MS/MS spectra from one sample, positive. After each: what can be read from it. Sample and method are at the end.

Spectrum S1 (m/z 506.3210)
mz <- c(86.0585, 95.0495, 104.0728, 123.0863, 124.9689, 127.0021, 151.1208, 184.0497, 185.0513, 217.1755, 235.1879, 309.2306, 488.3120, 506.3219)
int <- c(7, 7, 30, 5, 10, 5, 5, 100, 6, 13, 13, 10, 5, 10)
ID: Fragments with one fitting formula: 127.0021 C5H3O4+, 95.0495 C6H7O+. Formula: undetermined. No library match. RT = 195 s

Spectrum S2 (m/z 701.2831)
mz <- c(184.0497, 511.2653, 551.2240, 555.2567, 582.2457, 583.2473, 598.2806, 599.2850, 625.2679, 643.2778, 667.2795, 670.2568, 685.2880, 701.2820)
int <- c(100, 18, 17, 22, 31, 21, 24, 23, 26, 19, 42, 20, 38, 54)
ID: Formula: undetermined. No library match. RT = 222 s

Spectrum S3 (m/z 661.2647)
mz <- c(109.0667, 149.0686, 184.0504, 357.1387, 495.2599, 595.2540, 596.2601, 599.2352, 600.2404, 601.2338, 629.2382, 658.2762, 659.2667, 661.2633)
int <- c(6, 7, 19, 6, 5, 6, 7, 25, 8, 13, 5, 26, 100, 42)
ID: Best ion formula, uncertain: C36H38N4NaO7+. Another ion of the same compound would help confirm this. RT = 223 s

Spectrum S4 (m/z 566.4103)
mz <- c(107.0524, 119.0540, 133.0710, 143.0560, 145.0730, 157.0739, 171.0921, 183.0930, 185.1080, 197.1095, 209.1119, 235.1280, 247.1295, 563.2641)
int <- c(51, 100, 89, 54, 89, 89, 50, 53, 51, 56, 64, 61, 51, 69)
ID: Fragments with one fitting formula: 171.0921 C11H11N2+. Formula: undetermined. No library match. RT = 251 s

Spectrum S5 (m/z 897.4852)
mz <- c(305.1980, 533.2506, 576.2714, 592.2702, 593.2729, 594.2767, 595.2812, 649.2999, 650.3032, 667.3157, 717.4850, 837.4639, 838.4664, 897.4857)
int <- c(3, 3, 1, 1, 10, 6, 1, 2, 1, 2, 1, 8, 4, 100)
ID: Mass differences fit C2H4O2 to 837.4639. Formula: undetermined. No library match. RT = 290 s

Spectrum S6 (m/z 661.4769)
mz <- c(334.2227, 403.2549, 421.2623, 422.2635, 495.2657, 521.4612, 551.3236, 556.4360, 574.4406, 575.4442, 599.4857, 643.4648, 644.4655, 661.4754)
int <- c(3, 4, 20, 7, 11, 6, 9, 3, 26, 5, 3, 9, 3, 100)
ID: Mass differences fit H2O to 643.4648. Formula: undetermined. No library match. RT = 299 s

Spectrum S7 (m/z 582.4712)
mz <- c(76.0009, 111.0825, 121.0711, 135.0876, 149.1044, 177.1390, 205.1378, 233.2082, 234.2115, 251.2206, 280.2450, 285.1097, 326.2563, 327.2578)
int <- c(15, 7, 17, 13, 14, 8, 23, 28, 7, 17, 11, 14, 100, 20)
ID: Formula: undetermined. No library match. RT = 301 s

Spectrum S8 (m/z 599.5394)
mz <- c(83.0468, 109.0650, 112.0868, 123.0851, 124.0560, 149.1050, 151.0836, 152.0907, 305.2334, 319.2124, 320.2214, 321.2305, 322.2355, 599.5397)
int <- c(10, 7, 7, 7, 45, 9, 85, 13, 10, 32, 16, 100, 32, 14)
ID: Fragments with one fitting formula: 112.0868 C5H10N3+, 109.0650 C7H9O+. Formula: undetermined. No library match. RT = 459 s

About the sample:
Sample origin: Pseudo-nitzschia multistriata
Mass spectrometer: impact HD
Study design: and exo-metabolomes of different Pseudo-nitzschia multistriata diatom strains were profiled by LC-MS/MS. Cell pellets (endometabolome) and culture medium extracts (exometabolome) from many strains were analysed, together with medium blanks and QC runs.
This injection: material: cells (endometabolome)
Project: Pseudo-nitzschia multistriata
